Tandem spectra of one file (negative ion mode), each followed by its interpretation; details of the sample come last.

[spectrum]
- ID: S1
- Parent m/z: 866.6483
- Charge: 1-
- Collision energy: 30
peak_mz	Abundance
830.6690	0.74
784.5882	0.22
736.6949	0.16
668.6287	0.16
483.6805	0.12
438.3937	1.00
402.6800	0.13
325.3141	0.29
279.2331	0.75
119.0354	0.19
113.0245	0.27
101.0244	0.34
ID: Composition C47H93ClNO10-; not identified further. RT = 17.0 min

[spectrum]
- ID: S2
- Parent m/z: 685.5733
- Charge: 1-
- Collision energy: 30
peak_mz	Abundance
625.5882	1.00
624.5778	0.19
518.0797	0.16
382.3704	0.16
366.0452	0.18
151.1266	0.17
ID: Likely inorganic or metal-containing ion. (p = 0.80). RT = 17.0 min

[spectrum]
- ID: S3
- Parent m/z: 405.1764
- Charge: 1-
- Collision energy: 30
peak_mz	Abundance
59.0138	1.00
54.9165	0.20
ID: Ion formula probably C18H29O10-. A better scan would help confirm this. (p = 0.90) The spectrum may be mixed. RT = 17.0 min.
Annotated peaks: 59.0138 C2H3O2-

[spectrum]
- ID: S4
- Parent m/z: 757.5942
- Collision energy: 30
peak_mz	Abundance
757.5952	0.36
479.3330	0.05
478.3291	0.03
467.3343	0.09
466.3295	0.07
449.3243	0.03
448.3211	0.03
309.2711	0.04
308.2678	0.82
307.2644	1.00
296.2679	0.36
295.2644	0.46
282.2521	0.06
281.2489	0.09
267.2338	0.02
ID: [M-H]- of PE O-38:2, C43H84NO7P. What was isolated is the M+1 isotope of that ion. (p = 0.91). RT = 17.0 min

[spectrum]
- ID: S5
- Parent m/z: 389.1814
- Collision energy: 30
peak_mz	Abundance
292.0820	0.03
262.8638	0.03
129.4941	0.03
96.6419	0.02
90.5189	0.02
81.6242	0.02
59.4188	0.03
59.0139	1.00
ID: Composition C18H29O9-; not identified further. (p = 0.91) The spectrum may be mixed. RT = 17.0 min.
Annotated peaks: 59.0139 C2H3O2-

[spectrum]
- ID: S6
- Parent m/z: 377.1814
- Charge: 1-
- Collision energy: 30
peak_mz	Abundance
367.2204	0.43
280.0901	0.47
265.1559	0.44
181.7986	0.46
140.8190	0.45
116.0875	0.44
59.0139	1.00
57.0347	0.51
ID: Ion formula probably C17H29O9-. Much of the strong signal is not assigned to this ion. The spectrum may be mixed. RT = 17.0 min

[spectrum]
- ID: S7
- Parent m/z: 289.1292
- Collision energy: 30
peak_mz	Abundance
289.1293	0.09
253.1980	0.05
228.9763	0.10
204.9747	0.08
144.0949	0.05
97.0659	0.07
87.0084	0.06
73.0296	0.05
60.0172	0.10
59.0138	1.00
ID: Composition C13H21O7-; not identified further. A better scan would help confirm this. (p = 0.96) The spectrum may be mixed. RT = 17.0 min.
Annotated peaks: 289.1293 C13H21O7- precursor; 97.0659 C6H9O-; 87.0084 C3H3O3-; 73.0296 C3H5O2-; 59.0138 C2H3O2-

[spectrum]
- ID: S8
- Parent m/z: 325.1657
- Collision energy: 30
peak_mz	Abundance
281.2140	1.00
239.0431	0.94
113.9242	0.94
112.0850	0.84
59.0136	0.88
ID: Ion formula probably C17H25O6-. Another ion of the same compound would help confirm this. The spectrum may be mixed. RT = 17.0 min

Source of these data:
Organism: Caenorhabditis elegans
MS platform: Thermo Orbitrap ID-X Tribrid
Sample metadata: method: negative mode lipidomics, C18; medium: NGM plates with OP50, 51 mM NaCl; material: whole worms (day 1 adults); time: day 1 adult; genotype: wild type; sample source: C.Elegans tissue
Dataset: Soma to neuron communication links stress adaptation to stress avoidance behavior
